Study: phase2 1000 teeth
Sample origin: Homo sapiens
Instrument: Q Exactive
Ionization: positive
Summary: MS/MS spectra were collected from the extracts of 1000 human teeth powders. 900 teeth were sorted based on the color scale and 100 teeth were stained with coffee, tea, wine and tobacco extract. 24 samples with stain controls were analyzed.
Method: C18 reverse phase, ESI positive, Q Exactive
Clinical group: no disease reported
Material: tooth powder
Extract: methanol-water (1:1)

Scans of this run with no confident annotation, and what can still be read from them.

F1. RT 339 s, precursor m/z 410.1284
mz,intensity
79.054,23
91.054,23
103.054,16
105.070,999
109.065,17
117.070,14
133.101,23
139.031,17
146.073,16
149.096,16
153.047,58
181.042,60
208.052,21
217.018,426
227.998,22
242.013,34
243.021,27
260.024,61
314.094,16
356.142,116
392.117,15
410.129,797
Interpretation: Likely formula C21H25Cl2NO3 ([M+H]+, ion C21H26Cl2NO3+). Confidence 0.87.
Peaks: 410.129 C21H26Cl2NO3+ (precursor); 356.142 C21H23ClNO2+ (loss of H3ClO); 260.024 C11H12Cl2NO2+; 217.018 C10H11Cl2O+; 181.042 C10H10ClO+; 153.047 C9H10Cl+; 105.070 C8H9+

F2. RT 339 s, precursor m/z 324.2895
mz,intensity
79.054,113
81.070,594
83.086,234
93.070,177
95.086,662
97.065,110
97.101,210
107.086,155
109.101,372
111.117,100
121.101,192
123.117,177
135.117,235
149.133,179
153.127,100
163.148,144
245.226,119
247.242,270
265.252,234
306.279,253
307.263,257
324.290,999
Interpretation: Likely formula C20H37NO2 ([M+H]+, ion C20H38NO2+). Confidence 0.94.
Peaks: 324.290 C20H38NO2+ (precursor); 307.263 C20H35O2+ (loss of NH3); 306.279 C20H36NO+ (loss of H2O); 265.252 C18H33O+ (loss of C2H5NO); 247.242 C18H31+ (loss of C2H7NO2); 245.226 C18H29+ (loss of C2H9NO2); 163.148 C12H19+; 153.127 C10H17O+; 149.133 C11H17+; 135.117 C10H15+; 123.117 C9H15+; 121.101 C9H13+; 111.117 C8H15+; 109.101 C8H13+; 107.086 C8H11+; 97.101 C7H13+; 97.065 C6H9O+; 95.086 C7H11+; 93.070 C7H9+; 83.086 C6H11+; 81.070 C6H9+; 79.054 C6H7+

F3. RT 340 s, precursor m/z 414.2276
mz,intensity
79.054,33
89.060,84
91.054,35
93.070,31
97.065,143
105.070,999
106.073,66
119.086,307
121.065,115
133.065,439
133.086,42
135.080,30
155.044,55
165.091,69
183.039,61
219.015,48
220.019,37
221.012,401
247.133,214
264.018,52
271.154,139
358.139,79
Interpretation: Likely formula C24H28O5 ([M+NH4]+, ion C24H32NO5+). Confidence 0.87.
Peaks: 271.154 C14H23O5+; 247.133 C15H19O3+; 165.091 C10H13O2+; 133.065 C9H9O+; 121.065 C8H9O+; 119.086 C9H11+; 105.070 C8H9+; 97.065 C6H9O+

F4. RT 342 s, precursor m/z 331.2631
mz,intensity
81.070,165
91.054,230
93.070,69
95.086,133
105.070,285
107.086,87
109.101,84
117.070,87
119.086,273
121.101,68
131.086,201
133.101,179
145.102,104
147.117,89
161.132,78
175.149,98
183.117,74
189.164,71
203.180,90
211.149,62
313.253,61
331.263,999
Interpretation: Likely formula C22H34O2 ([M+H]+, ion C22H35O2+). Class: Fatty Acyls. Confidence 0.81.
Peaks: 331.263 C22H35O2+ (precursor); 313.253 C22H33O+ (loss of H2O); 203.180 C15H23+; 189.164 C14H21+; 175.149 C13H19+; 161.132 C12H17+; 147.117 C11H15+; 145.102 C11H13+; 133.101 C10H13+; 131.086 C10H11+; 121.101 C9H13+; 119.086 C9H11+; 117.070 C9H9+; 109.101 C8H13+; 107.086 C8H11+; 105.070 C8H9+; 95.086 C7H11+; 93.070 C7H9+; 91.054 C7H7+; 81.070 C6H9+

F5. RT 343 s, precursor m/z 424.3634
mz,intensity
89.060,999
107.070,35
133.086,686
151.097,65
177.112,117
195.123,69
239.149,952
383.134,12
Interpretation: Likely Laureth-5, CCCCCCCCCCCCOCCOCCOCCOCCOCCO or a close isomer (C22H46O6, [M+NH4]+). Class: Organooxygen compounds. Confidence 0.78.
Candidates for C22H46O6 [M+NH4]+, with the chance of each: Laureth-5, CCCCCCCCCCCCOCCOCCOCCOCCOCCO (0.49); CCCCCCCCCCC(C)OCCOCCOCCOCCOCCO (0.17); CCCCCCCCCC(CC)OCCOCCOCCOCCOCCO (0.09); CCCCCCCC(CCCC)OCCOCCOCCOCCOCCO (0.04); not listed (0.21)
Peaks: 239.149 C10H23O6+; 195.123 C8H19O5+; 151.097 C6H15O4+

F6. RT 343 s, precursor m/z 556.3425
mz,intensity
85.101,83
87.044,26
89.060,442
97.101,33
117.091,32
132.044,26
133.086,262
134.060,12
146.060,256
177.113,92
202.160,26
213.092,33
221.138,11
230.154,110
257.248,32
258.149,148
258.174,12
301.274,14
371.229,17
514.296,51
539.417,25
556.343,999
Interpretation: Mass differences fit C3H6 to 514.296. Low-mass fragments fit 97.101 C7H13+, 89.060 C4H9O2+, 87.044 C4H7O2+, 85.101 C6H13+. Commonly read as 89.060 (polyethylene glycol unit), though other structures fit. No confident formula. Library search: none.

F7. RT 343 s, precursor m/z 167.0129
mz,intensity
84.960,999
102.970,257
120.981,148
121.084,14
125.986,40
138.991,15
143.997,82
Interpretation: Reads as inorganic or metal-containing ion. Confidence 0.80.

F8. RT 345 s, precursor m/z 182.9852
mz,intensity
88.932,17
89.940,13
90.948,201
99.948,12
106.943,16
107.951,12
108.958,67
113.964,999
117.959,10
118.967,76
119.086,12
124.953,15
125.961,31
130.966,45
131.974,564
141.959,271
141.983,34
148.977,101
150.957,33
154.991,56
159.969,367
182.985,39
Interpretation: Reads as inorganic or metal-containing ion. Confidence 0.80.

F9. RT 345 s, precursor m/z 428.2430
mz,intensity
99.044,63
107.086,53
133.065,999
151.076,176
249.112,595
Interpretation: Tentative composition C25H34NO5+. Confidence 0.52.
Peaks: 249.112 C14H17O4+; 151.076 C9H11O2+; 133.065 C9H9O+; 107.086 C8H11+; 99.044 C5H7O2+

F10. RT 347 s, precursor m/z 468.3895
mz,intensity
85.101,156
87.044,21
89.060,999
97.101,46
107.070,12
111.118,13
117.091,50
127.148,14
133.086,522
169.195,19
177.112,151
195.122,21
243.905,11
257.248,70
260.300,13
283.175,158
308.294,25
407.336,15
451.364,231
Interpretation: Likely formula C24H50O7 ([M+NH4]+, ion C24H54NO7+). Class: Organooxygen compounds. Confidence 0.82.
Candidates for C24H50O7 [M+NH4]+, with the chance of each: Hexaethylene glycol monododecyl ether, CCCCCCCCCCCCOCCOCCOCCOCCOCCOCCO (0.38); CCCCCCCCCCC(C)OCCOCCOCCOCCOCCOCCO (in silico) (0.05); not listed (0.57)
Peaks: 451.364 C24H51O7+ (loss of NH3); 283.175 C12H27O7+; 257.248 C16H33O2+; 117.091 C6H13O2+; 97.101 C7H13+; 85.101 C6H13+

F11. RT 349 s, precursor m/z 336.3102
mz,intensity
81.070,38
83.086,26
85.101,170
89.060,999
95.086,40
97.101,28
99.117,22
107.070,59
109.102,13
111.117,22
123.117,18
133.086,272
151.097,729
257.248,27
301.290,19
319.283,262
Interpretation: Likely Triethylene Glycol Monododecyl Ether, CCCCCCCCCCCCOCCOCCOCCO or a close isomer (C18H38O4, [M+NH4]+). Class: Organooxygen compounds. Confidence 0.72.
Candidates for C18H38O4 [M+NH4]+, with the chance of each: Triethylene Glycol Monododecyl Ether, CCCCCCCCCCCCOCCOCCOCCO (0.72); 2-[2-[2-(10-methylundecoxy)ethoxy]ethoxy]ethanol, CC(C)CCCCCCCCCOCCOCCOCCO (0.06); 2-[2-[2-(3-methylundecoxy)ethoxy]ethoxy]ethanol, CCCCCCCCC(C)CCOCCOCCOCCO (0.05); 2-[2-[2-(9-methylundecoxy)ethoxy]ethoxy]ethanol, CCC(C)CCCCCCCCOCCOCCOCCO (0.04); 2-[2-[2-(5-methylundecoxy)ethoxy]ethoxy]ethanol, CCCCCCC(C)CCCCOCCOCCOCCO (0.03); not listed (0.10)
Peaks: 319.283 C18H39O4+ (loss of NH3); 151.097 C6H15O4+; 107.070 C4H11O3+; 85.101 C6H13+

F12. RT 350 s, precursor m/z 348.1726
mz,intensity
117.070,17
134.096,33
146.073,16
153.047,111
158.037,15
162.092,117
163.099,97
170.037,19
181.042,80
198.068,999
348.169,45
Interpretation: Likely formula C20H26ClNO2 ([M+H]+, ion C20H27ClNO2+). Confidence 0.76.
Peaks: 348.169 C20H27ClNO2+ (precursor); 198.068 C10H13ClNO+; 181.042 C10H10ClO+; 162.092 C10H12NO+; 153.047 C9H10Cl+

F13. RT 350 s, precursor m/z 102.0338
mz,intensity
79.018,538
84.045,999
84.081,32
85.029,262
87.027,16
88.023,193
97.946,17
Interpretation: No confident formula. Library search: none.

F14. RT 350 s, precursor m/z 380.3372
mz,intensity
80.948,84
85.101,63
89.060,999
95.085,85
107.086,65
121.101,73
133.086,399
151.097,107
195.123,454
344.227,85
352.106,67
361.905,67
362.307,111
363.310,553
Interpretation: Likely 3,6,9,12-Tetraoxatetracosan-1-ol, CCCCCCCCCCCCOCCOCCOCCOCCO or a close isomer (C20H42O5, [M+NH4]+). Confidence 0.80.
Candidates for C20H42O5 [M+NH4]+, with the chance of each: 3,6,9,12-Tetraoxatetracosan-1-ol, CCCCCCCCCCCCOCCOCCOCCOCCO (0.80); 2-[2-[2-[2-(3-methylundecoxy)ethoxy]ethoxy]ethoxy]ethanol, CCCCCCCCC(C)CCOCCOCCOCCOCCO (0.06); not listed (0.14)
Peaks: 363.310 C20H43O5+ (loss of NH3); 195.123 C8H19O5+; 151.097 C6H15O4+; 121.101 C9H13+; 107.086 C8H11+; 95.085 C7H11+; 85.101 C6H13+

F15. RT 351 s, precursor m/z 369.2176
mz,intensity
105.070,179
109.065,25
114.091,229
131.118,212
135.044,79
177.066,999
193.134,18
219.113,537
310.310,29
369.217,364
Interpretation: Likely formula C22H28N2O3 ([M+H]+, ion C22H29N2O3+). Confidence 0.86.
Peaks: 369.217 C22H29N2O3+ (precursor); 219.113 C12H15N2O2+; 177.066 C9H9N2O2+; 135.044 C8H7O2+; 131.118 C6H15N2O+; 114.091 C6H12NO+; 105.070 C8H9+

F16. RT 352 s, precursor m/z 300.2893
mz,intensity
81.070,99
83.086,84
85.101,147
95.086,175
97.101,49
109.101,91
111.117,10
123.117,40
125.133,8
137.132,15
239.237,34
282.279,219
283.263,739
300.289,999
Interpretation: Likely Palmitoylethanolamide, CCCCCCCCCCCCCCCC(=O)NCCO or a close isomer (C18H37NO2, [M+H]+). Confidence 0.76.
Candidates for C18H37NO2 [M+H]+, with the chance of each: Palmitoylethanolamide, CCCCCCCCCCCCCCCC(=O)NCCO (0.76); 2-aminoethyl hexadecanoate, CCCCCCCCCCCCCCCC(=O)OCCN (0.04); not listed (0.20)
Peaks: 300.289 C18H38NO2+ (precursor); 283.263 C18H35O2+ (loss of NH3); 282.279 C18H36NO+ (loss of H2O); 239.237 C16H31O+ (loss of C2H7NO); 123.117 C9H15+; 109.101 C8H13+; 97.101 C7H13+; 95.086 C7H11+; 85.101 C6H13+; 83.086 C6H11+; 81.070 C6H9+

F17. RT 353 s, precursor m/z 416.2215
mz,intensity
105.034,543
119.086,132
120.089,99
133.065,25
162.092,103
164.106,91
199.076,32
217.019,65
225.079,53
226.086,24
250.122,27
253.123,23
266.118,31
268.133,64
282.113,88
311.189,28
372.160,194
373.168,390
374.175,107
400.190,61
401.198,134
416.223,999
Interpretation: Tentative composition C27H30NO3+. Confidence 0.59.
Peaks: 416.223 C27H30NO3+ (precursor); 401.198 C26H27NO3+•; 400.190 C26H26NO3+ (loss of CH4); 374.175 C24H24NO3+ (loss of C3H6); 373.168 C24H23NO3+•; 372.160 C24H22NO3+ (loss of C3H8); 282.113 C17H16NO3+; 268.133 C17H18NO2+; 266.118 C17H16NO2+; 253.123 C17H17O2+; 250.122 C17H16NO+; 226.086 C14H12NO2+; 199.076 C13H11O2+; 164.106 C10H14NO+; 162.092 C10H12NO+; 133.065 C9H9O+; 119.086 C9H11+; 105.034 C7H5O+

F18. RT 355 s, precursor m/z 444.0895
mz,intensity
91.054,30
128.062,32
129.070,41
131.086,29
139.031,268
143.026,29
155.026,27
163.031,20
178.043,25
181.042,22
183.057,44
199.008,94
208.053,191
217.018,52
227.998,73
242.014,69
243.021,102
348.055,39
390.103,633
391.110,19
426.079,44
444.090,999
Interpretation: Low-mass fragments fit 129.070 C10H9+. Ranked ion formulas (unconfirmed): C19H23ClNO7S+, score 0.10. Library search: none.

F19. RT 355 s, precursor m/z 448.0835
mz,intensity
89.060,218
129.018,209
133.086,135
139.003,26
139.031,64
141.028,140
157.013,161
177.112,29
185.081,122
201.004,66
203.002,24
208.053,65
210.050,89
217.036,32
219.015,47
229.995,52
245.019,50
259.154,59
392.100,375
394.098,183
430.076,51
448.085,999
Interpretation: Low-mass fragments fit 89.060 C4H9O2+. Commonly read as 89.060 (polyethylene glycol unit), though other structures fit. No confident formula. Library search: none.

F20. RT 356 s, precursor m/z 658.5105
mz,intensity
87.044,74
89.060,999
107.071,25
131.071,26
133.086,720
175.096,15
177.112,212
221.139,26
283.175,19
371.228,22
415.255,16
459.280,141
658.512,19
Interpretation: Likely formula C33H68O11 ([M+NH4]+, ion C33H72NO11+). Class: Organooxygen compounds. Confidence 0.78.
Candidates for C33H68O11 [M+NH4]+, with the chance of each: C13-Alcohol-10-ethoxylate, CCCCCCCCCCCCCOCCOCCOCCOCCOCCOCCOCCOCCOCCOCCO (0.23); CCCCCCCCCCCC(C)OCCOCCOCCOCCOCCOCCOCCOCCOCCOCCO (0.20); CC(C)CCCCCCCCCCOCCOCCOCCOCCOCCOCCOCCOCCOCCOCCO (0.05); not listed (0.52)
Peaks: 658.512 C33H72NO11+ (precursor); 459.280 C20H43O11+; 177.112 C8H17O4+; 133.086 C6H13O3+; 89.060 C4H9O2+; 87.044 C4H7O2+

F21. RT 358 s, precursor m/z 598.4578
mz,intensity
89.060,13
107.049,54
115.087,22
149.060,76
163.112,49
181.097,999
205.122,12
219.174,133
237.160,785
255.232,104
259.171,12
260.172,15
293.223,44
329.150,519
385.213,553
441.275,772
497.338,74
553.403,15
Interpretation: Ranked ion formulas (unconfirmed): C36H60N3O4+, score 0.22. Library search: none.

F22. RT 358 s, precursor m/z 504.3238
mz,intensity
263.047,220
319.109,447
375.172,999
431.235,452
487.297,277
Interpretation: [M+NH4]+ of C29H43O4P; best candidate, uncertain: CC(C)(C)c1cc2c(c(C(C)(C)C)c1)OP(=O)(O)Oc1c(cc(C(C)(C)C)cc1C(C)(C)C)C2. Confidence 0.63.
Candidates for C29H43O4P [M+NH4]+, with the chance of each: CC(C)(C)c1cc2c(c(C(C)(C)C)c1)OP(=O)(O)Oc1c(cc(C(C)(C)C)cc1C(C)(C)C)C2 (0.63); not listed (0.37)
Peaks: 487.297 C29H44O4P+ (loss of NH3); 431.235 C25H36O4P+ (loss of C4H11N); 375.172 C21H28O4P+; 319.109 C17H20O4P+; 263.047 C13H12O4P+
